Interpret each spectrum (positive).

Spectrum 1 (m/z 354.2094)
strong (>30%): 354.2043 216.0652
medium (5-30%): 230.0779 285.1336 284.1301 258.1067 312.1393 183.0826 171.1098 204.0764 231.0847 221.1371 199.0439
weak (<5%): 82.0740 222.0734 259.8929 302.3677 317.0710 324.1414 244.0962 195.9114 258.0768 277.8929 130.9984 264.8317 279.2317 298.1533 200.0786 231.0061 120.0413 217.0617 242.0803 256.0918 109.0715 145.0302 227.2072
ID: Tentative composition C22H28NO3+. Elutes at 10.7 min.

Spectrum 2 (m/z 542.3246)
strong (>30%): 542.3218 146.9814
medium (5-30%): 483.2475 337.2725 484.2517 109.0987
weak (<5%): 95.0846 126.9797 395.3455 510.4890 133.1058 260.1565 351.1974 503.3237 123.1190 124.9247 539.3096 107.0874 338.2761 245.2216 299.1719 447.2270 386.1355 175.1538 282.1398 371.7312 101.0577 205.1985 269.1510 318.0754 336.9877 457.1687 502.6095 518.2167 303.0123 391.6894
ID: Tentative composition C26H50NNaO7P+. This ion alone may not settle the call. Elutes at 13.7 min.

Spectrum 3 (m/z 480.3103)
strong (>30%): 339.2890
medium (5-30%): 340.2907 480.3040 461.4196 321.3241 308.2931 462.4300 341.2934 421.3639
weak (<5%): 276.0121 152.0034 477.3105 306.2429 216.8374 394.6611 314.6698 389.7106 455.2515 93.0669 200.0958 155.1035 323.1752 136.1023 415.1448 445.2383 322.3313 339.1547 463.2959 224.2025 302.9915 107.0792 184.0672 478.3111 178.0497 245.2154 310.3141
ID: Tentative composition C23H47NO7P+. Likely class: Glycerophospholipids. Elutes at 14.4 min.

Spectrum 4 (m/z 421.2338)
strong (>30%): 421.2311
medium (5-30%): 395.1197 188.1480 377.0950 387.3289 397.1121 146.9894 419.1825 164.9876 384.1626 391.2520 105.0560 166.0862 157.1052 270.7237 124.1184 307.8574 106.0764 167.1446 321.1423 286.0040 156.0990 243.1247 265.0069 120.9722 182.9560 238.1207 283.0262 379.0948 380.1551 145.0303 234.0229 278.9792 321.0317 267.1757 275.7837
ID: Tentative composition C18H39NaO7P+. This scan alone may not settle the call. Elutes at 15.1 min.

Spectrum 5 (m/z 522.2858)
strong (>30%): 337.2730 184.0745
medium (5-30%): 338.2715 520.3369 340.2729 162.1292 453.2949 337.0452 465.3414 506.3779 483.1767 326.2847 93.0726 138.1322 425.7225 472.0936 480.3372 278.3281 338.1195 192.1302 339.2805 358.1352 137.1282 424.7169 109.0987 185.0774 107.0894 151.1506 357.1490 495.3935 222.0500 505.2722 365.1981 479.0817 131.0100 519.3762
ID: Tentative composition C24H45NO9P+. Elutes at 16.4 min.

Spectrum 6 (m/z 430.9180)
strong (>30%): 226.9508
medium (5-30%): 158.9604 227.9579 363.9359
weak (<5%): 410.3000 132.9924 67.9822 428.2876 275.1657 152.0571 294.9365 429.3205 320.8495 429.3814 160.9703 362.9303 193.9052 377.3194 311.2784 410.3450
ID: Likely inorganic or metal-containing ion. Elutes at 19.7 min.

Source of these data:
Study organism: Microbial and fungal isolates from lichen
Acquired on: maXis
Preparation in this study: Agar plugs extracted with 4:1 ethyl acetate-methanol plus 0.1% TFA, sonicated, dried, resuspended in acetonitrile; UHPLC Kinetex C18 with water/acetonitrile formic acid gradient, maXis Q-TOF, ESI positive, data-dependent MS/MS.
Study design: Microbial isolates (bacteria, fungi, cyanobacteria) were cultured from a Peltigera hymenina lichen on different agar media and extracted for LC-MS/MS. The data were co-networked with lichen scrape spectra to assign molecules to producer microbes.
Sample: material: agar culture extract
Project: Lichen isolates
